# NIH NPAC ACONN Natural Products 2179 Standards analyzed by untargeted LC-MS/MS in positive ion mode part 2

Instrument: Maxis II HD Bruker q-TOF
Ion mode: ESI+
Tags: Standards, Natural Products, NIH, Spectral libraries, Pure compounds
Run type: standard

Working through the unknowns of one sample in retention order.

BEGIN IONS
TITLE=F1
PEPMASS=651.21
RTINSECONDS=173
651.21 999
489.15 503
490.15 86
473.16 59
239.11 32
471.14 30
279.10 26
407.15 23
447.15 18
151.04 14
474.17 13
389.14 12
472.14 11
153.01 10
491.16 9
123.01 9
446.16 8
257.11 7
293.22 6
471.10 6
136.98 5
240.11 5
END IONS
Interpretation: [M+Na]+ of C32H36O13; a weak lead is CC=C1C(OC2OC(CO)C(O)C(O)C2O)OC=C2C(=O)OCCc3ccc(O)c(c3)Oc3ccc(cc3)CCOC(=O)CC21 or something close to it.
Structure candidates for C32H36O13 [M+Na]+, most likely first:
CC=C1C(OC2OC(CO)C(O)C(O)C2O)OC=C2C(=O)OCCc3ccc(O)c(c3)Oc3ccc(cc3)CCOC(=O)CC21 0.46
CC=C1C(OC2OC(CO)C(O)C(O)C2O)OC=C2C(=O)OCCc3ccc(cc3)Oc3cc(ccc3O)CCOC(=O)CC21 0.05
something else 0.49

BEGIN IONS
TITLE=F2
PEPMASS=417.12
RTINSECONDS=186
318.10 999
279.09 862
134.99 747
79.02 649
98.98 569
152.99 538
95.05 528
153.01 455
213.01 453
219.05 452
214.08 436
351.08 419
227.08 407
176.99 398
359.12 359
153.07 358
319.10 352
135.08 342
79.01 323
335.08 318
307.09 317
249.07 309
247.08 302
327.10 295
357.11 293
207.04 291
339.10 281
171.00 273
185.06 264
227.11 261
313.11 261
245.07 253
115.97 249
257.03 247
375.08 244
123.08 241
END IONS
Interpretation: Tentative composition C21H21O9+. A better scan would help confirm this.

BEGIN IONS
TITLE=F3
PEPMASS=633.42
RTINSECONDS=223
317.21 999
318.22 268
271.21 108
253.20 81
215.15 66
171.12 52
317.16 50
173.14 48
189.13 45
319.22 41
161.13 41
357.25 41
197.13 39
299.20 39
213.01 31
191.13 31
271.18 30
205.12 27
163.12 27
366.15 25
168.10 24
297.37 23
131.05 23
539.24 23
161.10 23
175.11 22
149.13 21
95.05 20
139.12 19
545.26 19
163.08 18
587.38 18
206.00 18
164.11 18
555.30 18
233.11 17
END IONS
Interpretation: Tentative composition C40H57O6+.

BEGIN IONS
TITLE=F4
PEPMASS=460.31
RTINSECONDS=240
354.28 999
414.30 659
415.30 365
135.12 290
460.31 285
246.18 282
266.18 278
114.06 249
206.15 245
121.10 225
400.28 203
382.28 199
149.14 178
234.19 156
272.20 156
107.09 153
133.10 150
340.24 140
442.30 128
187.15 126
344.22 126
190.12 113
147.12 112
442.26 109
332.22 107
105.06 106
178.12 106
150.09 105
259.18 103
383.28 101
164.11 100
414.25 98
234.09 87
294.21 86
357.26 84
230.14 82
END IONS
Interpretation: Tentative composition C27H42NO5+. A better scan would help confirm this.

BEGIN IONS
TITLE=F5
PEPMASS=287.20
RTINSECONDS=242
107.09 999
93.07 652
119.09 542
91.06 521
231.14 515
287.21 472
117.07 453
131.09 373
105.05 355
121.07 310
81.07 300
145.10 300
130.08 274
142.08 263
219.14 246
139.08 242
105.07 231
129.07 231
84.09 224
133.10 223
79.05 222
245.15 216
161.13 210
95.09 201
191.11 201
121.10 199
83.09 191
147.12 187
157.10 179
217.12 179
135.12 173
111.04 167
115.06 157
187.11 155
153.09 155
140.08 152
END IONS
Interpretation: Tentative composition C19H27O2+.
